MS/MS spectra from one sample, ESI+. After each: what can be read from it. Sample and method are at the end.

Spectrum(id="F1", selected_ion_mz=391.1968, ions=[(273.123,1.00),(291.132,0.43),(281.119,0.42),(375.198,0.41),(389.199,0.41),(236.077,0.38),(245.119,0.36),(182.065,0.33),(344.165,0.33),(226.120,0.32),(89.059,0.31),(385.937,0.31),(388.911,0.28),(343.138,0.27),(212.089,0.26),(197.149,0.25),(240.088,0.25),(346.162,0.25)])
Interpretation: Fragments with one fitting formula: 89.059 C4H9O2+. Often a marker: 89.059 (polyethylene glycol unit); isomers are possible. Formula: undetermined. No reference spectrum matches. RT = 2.7 min

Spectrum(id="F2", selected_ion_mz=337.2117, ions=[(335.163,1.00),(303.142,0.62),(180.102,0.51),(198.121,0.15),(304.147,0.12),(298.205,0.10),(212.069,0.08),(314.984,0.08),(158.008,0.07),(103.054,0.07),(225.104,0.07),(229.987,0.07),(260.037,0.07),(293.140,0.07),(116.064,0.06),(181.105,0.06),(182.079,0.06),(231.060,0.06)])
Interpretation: Best ion formula, uncertain: C16H30N2NaO4+. This scan alone may not settle the call. Some main peaks are unassigned, so the spectrum may be mixed. RT = 2.3 min

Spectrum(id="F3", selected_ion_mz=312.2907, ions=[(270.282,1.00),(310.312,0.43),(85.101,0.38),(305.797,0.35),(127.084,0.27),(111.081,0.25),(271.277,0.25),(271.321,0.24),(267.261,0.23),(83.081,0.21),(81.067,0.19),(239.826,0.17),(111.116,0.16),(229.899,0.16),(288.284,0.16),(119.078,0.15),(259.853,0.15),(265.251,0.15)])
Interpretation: Fragments with one fitting formula: 111.116 C8H15+, 85.101 C6H13+. Formula: undetermined. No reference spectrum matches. RT = 8.1 min

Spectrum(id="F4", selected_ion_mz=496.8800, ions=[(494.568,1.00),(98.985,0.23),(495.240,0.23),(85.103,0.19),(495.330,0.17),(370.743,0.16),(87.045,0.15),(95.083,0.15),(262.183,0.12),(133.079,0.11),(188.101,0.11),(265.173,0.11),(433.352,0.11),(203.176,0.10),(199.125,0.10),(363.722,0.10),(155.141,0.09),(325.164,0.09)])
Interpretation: Fragments with one fitting formula: 87.045 C4H7O2+. Formula: undetermined. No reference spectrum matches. RT = 8.3 min

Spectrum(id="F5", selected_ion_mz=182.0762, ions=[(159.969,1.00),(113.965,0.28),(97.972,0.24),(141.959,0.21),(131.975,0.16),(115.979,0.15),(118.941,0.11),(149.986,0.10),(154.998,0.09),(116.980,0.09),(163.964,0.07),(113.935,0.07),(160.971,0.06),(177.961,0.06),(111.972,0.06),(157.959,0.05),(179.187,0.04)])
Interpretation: Reads as inorganic or metal-containing ion. RT = 0.7 min

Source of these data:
Source: Homo sapiens
Acquired on: maXis impact HD
Extract: 90% ethanol-water
Method: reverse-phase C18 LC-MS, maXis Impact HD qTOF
Material: stool (fecal swab)
Data set: American Gut Phase 1 - Metabolomics
